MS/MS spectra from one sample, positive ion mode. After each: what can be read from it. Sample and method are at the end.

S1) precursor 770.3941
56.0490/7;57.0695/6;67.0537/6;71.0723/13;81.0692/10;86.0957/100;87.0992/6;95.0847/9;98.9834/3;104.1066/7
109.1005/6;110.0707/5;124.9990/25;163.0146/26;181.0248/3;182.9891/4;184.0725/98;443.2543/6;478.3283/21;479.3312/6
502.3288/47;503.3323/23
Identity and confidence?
By mass alone: 109.1005 C8H13+, 104.1066 C5H14NO+, 95.0847 C7H11+, 86.0957 C5H12N+, 81.0692 C6H9+, 67.0537 C5H7+, 57.0695 C4H9+, 56.0490 C3H6N+. Retention time: 13.3 min.

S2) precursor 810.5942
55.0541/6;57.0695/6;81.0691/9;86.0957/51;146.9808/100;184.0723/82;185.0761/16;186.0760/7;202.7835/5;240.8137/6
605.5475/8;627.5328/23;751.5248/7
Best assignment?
Ion formula probably C46H85NO8P+. This scan alone may not settle the call. Estimated probability 0.67. Retention time: 13.3 min.
Fragment ions: m/z 627.5328 C44H69NO+•; m/z 605.5475 C39H73O4+; m/z 184.0723 C5H15NO4P+; m/z 86.0957 C5H12N+; m/z 81.0691 C6H9+; m/z 57.0695 C4H9+; m/z 55.0541 C4H7+

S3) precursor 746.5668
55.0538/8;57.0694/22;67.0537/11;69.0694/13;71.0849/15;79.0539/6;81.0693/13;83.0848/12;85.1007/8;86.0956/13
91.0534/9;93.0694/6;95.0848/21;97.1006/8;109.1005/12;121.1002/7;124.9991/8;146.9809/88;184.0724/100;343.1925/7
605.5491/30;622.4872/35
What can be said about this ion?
Ion formula probably C41H81NO8P+. Estimated probability 0.77. Retention time: 13.2 min.
Fragment ions: m/z 184.0724 C5H15NO4P+; m/z 124.9991 C2H6O4P+; m/z 121.1002 C9H13+; m/z 109.1005 C8H13+; m/z 97.1006 C7H13+; m/z 95.0848 C7H11+; m/z 93.0694 C7H9+; m/z 91.0534 C7H7+; m/z 86.0956 C5H12N+; m/z 85.1007 C6H13+; m/z 83.0848 C6H11+; m/z 81.0693 C6H9+; m/z 79.0539 C6H7+; m/z 71.0849 C5H11+; m/z 69.0694 C5H9+; m/z 67.0537 C5H7+; m/z 57.0694 C4H9+; m/z 55.0538 C4H7+

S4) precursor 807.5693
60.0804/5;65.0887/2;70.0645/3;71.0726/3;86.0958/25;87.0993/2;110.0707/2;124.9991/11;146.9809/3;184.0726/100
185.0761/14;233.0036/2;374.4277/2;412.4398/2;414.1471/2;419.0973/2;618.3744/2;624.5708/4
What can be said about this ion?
Ion formula probably C44H82NNaO8P+. What was isolated is the M+1 isotope of that ion. Estimated probability 0.77. Retention time: 13.3 min.

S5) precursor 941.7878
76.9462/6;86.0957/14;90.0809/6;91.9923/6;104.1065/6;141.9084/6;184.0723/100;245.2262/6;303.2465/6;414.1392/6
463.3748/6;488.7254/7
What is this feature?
By mass alone: 104.1065 C5H14NO+, 86.0957 C5H12N+. Retention time: 13.3 min.

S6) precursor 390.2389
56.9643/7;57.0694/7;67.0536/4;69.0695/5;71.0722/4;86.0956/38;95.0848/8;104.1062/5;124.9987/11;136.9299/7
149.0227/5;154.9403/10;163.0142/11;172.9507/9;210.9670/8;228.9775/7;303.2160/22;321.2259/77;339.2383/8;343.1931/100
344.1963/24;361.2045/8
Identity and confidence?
By mass alone: 95.0848 C7H11+, 86.0956 C5H12N+, 57.0694 C4H9+. Often a marker: 86.0956 (leucine or isoleucine immonium); isomers are possible. Retention time: 13.2 min.

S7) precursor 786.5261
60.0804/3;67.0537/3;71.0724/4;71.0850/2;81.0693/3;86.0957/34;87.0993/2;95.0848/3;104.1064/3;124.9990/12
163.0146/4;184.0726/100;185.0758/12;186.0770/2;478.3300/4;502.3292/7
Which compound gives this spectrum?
Probably PC 34:4;O2, C42H76NO10P, as [M+H]+. Estimated probability 0.78. Retention time: 13.3 min.
Fragment ions: m/z 184.0726 C5H15NO4P+; m/z 163.0146 C5H8O4P+; m/z 124.9990 C2H6O4P+; m/z 86.0957 C5H12N+

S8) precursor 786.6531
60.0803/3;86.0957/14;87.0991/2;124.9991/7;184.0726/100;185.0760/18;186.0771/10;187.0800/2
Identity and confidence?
Probably SM 40:2;O2, C45H89N2O6P, as [M+H]+. What was isolated is the M+1 isotope of that ion. Estimated probability 0.83. Retention time: 13.2 min.

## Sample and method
Mass spectrometer: Orbitrap Fusion Lumos
Run type: blank
Method: C18 HSS T3, positive mode
Title: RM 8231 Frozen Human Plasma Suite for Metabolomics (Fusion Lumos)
